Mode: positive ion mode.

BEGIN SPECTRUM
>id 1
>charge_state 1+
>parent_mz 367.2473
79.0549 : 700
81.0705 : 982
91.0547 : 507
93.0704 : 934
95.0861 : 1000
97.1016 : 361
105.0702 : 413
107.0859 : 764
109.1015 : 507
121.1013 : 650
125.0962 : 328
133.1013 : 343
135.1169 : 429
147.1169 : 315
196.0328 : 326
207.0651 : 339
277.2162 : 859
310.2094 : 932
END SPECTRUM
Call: Small ions: 147.1169 C11H15+, 135.1169 C10H15+, 133.1013 C10H13+, 125.0962 C8H13O+, 121.1013 C9H13+, 109.1015 C8H13+, 107.0859 C8H11+, 105.0702 C8H9+, 97.1016 C7H13+, 95.0861 C7H11+, 93.0704 C7H9+, 91.0547 C7H7+, 81.0705 C6H9+, 79.0549 C6H7+. It comes off at 563 s.

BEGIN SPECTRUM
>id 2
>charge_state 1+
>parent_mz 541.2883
79.0535 : 28
86.0955 : 47
91.0532 : 29
93.0689 : 106
95.0845 : 20
105.0687 : 46
107.0843 : 251
119.0842 : 51
131.0839 : 23
133.1012 : 40 "C10H13+"
161.1326 : 72 "C12H17+"
188.1069 : 47 "C12H14NO+"
189.1275 : 78 "C13H17O+"
448.2454 : 46
450.2623 : 53 "C26H37NNaO4+"
480.2720 : 1000 "C27H39NNaO5+"
497.2985 : 106 "C27H42N2NaO5+"
541.2892 : 790 "C28H42N2NaO7+ precursor"
END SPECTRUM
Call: Tentatively COC1CCC=C(C)C(=O)Nc2ccc(O)c(c2)CC(C)CC(OC)C(O)C(C)C=C(C)C1OC(N)=O or a related isomer (C28H42N2O7, [M+Na]+). Confidence 0.51. It comes off at 564 s.

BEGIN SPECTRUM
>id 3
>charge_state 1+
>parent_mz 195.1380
81.0705 : 255 "C6H9+"
83.0133 : 349 "C4H3O2+"
91.0547 : 183 "C7H7+"
95.0860 : 285 "C7H11+"
97.0289 : 547 "C5H5O2+"
97.0652 : 557 "C6H9O+"
105.0702 : 182 "C8H9+"
107.0859 : 183 "C8H11+"
109.1014 : 183 "C8H13+"
123.0807 : 182 "C8H11O+"
125.0599 : 833 "C7H9O2+"
133.1012 : 339 "C10H13+"
137.0961 : 199 "C9H13O+"
141.0546 : 451
153.0546 : 334
168.0781 : 197
169.0860 : 1000
179.1065 : 236 "C11H15O2+"
END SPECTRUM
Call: Composition C12H19O2+; not identified further. Confidence 1.00. It comes off at 565 s.
Structure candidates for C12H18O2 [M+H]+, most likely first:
- 0.40 C=C(C)C1CC=C(C)C(OC(C)=O)C1
- 0.06 Myrtenyl acetate, CC(=O)OCC1=CCC2CC1C2(C)C
- 0.54 other

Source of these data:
Instrument: Q Exactive
Run type: medium control
Medium: OBA agar
Extract: ethyl acetate
Dataset: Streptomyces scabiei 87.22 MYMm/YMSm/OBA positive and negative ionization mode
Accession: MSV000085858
